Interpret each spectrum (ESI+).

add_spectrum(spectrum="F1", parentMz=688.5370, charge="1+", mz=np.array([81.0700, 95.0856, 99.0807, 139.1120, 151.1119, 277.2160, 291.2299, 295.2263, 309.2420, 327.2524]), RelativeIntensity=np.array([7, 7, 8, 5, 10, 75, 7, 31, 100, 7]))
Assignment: Low-mass fragments fit 151.1119 C10H15O+, 139.1120 C9H15O+, 99.0807 C6H11O+, 95.0856 C7H11+, 81.0700 C6H9+. Candidate ion formulas, none certain: C38H74NO9+, score 0.47. tR 11.7 min.

add_spectrum(spectrum="F2", parentMz=488.3951, charge="1+", mz=np.array([101.0597, 111.0441, 111.1168, 129.0546, 147.0652, 199.1692, 241.1798, 259.1909, 369.3017, 447.3437]), RelativeIntensity=np.array([36, 35, 64, 79, 100, 8, 12, 19, 9, 9]), ann=["C5H9O2+", "C6H7O2+", "C8H15+", "C6H9O3+", "C6H11O4+", "C12H23O2+", "C14H25O3+", "C14H27O4+", "", ""])
Assignment: Tentatively CCCCC(CC)COC(=O)CCCCOC(=O)CCCCCOC(=O)CCCCC(C)C or a related isomer (C27H50O6, [M+NH4]+). Class: Fatty Acyls. tR 11.7 min.

add_spectrum(spectrum="F3", parentMz=474.3795, charge="1+", mz=np.array([83.0492, 95.0855, 101.0598, 111.0441, 111.1169, 115.0755, 129.0546, 147.0652, 199.1693, 259.1911]), RelativeIntensity=np.array([9, 12, 52, 61, 74, 12, 90, 100, 69, 12]), ann=["C5H7O+", "C7H11+", "C5H9O2+", "C6H7O2+", "C8H15+", "C6H11O2+", "C6H9O3+", "C6H11O4+", "C12H23O2+", "C14H27O4+"])
Assignment: Ion C26H52NO6+, likely [M+NH4]+ of C26H48O6; structure open. Class: Fatty Acyls. tR 11.8 min.

add_spectrum(spectrum="F4", parentMz=342.3371, charge="1+", mz=np.array([118.0863, 342.3367]), RelativeIntensity=np.array([74, 100]), ann=["C5H12NO2+", "C21H44NO2+ precursor"])
Assignment: Composition C21H44NO2+; not identified further. This scan alone may not settle the call. tR 11.9 min.
Structure candidates for C21H44NO2 [M]+, most likely first: 16% (2-hexadecoxy-2-oxoethyl)-trimethylazanium, CCCCCCCCCCCCCCCCOC(=O)C[N+](C)(C)C; 84% something else

add_spectrum(spectrum="F5", parentMz=405.3003, charge="1+", mz=np.array([81.0701, 95.0855, 163.1485, 181.1591, 191.1063, 203.1434, 259.1915, 289.2160, 373.2734, 405.2948]), RelativeIntensity=np.array([30, 28, 31, 28, 79, 39, 62, 94, 100, 71]), ann=["C6H9+", "C7H11+", "C12H19+", "C12H21O+", "C12H15O2+", "C14H19O+", "C14H27O4+", "C19H29O2+", "C24H37O3+ (CH4O lost)", ""])
Assignment: Ion C25H41O4+, likely [M+H]+ of C25H40O4; structure open. tR 11.9 min.

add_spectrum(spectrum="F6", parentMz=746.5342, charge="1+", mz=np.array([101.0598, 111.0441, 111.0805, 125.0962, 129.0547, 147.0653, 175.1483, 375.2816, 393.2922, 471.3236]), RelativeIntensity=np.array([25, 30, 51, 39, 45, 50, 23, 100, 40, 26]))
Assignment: Candidate ion formulas, none certain: C40H77NO9P+, score 0.70. The first would be C40H76NO9P as [M+H]+. If C40H77NO9P+: assigned ions: 471.3236 C26H48O5P+, 175.1483 C13H19+, 147.0653 C6H11O4+, 129.0547 C6H9O3+, 125.0962 C8H13O+, 111.0805 C7H11O+, 111.0441 C6H7O2+, 101.0598 C5H9O2+. tR 12.0 min.

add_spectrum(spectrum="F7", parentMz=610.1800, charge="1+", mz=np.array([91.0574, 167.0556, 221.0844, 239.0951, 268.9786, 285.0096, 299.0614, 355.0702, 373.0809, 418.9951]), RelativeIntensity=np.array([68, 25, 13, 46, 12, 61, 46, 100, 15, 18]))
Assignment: Likely siloxane background ion. tR 12.1 min.

add_spectrum(spectrum="F8", parentMz=565.5673, charge="1+", mz=np.array([281.2951, 282.2789, 299.3055, 309.3263, 310.3102, 327.3370, 565.5643]), RelativeIntensity=np.array([29, 96, 21, 31, 100, 23, 15]), ann=["C18H37N2+", "C18H36NO+", "C18H39N2O+", "C20H41N2+", "C20H40NO+", "C20H43N2O+", "C36H73N2O2+ precursor"])
Assignment: Likely N-[2-(hexadecanoylamino)ethyl]octadecanamide, CCCCCCCCCCCCCCCCCC(=O)NCCNC(=O)CCCCCCCCCCCCCCC or a close isomer (C36H72N2O2, [M+H]+). Class: Fatty Acyls. tR 12.1 min.
Structure candidates for C36H72N2O2 [M+H]+, most likely first: 73% N-[2-(hexadecanoylamino)ethyl]octadecanamide, CCCCCCCCCCCCCCCCCC(=O)NCCNC(=O)CCCCCCCCCCCCCCC; 27% something else

add_spectrum(spectrum="F9", parentMz=620.4293, charge="1+", mz=np.array([101.0597, 111.0442, 121.1012, 129.0546, 139.1119, 147.0652, 277.2161, 291.2321, 309.2421, 345.2203]), RelativeIntensity=np.array([21, 20, 13, 33, 12, 30, 95, 10, 100, 11]), ann=["C5H9O2+", "C6H7O2+", "C9H13+", "C6H9O3+", "C9H15O+", "C6H11O4+", "C18H29O2+", "C19H31O2+", "C19H33O3+", ""])
Assignment: Tentative composition C32H63NO8P+. The call may need more than this one scan. tR 12.1 min.

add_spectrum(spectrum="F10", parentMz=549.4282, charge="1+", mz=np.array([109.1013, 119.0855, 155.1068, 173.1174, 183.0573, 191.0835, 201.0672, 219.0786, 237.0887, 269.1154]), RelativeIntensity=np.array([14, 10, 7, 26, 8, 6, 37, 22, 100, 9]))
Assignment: Candidate ion formulas, none certain: C30H62O6P+, score 0.64; C35H58NaO3+, score 0.16. The first would be C30H61O6P as [M+H]+. If C30H62O6P+: main product ions: 269.1154 C10H22O6P+, 237.0887 C9H18O5P+, 219.0786 C9H16O4P+, 201.0672 C9H14O3P+, 191.0835 C8H16O3P+, 173.1174 C9H17O3+, 155.1068 C9H15O2+, 119.0855 C9H11+, 109.1013 C8H13+. tR 12.2 min.

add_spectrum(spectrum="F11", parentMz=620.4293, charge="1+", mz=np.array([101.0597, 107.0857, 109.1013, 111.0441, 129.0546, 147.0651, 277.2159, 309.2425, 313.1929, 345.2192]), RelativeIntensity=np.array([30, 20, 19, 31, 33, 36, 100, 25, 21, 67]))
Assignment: Candidate ion formulas, none certain: C32H63NO8P+, score 0.73. The first would be C32H62NO8P as [M+H]+. If C32H63NO8P+: fragment formulas: 345.2192 C18H34O4P+, 313.1929 C17H30O3P+, 309.2425 C19H33O3+, 277.2159 C18H29O2+, 147.0651 C6H11O4+, 129.0546 C6H9O3+, 111.0441 C6H7O2+, 109.1013 C8H13+, 107.0857 C8H11+, 101.0597 C5H9O2+. tR 12.2 min.

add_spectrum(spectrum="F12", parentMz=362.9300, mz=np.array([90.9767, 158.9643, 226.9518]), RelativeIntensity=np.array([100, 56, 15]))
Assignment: Probably not a sample metabolite as such: salt cluster ion, C2H9O10SNa6+. tR 12.7 min.

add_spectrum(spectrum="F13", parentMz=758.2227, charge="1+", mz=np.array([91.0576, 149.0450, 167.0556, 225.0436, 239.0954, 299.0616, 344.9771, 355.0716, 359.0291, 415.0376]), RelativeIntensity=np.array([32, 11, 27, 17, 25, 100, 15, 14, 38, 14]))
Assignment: Likely siloxane background ion. tR 12.7 min.

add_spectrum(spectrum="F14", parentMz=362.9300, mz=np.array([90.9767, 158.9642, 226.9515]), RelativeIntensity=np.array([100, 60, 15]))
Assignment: Probably not a sample metabolite as such: salt cluster ion, C2H9O10SNa6+. tR 12.8 min.

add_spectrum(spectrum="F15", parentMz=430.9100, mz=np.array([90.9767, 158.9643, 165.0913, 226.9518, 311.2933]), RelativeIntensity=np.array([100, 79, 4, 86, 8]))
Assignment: Likely inorganic or metal-containing ion. tR 12.8 min.

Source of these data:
Source given for the study: environmental samples
Instrument: Q Exactive
Material: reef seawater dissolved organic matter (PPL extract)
Extract: solid-phase extraction (PPL)
Setting: coral reef, Moorea
Title: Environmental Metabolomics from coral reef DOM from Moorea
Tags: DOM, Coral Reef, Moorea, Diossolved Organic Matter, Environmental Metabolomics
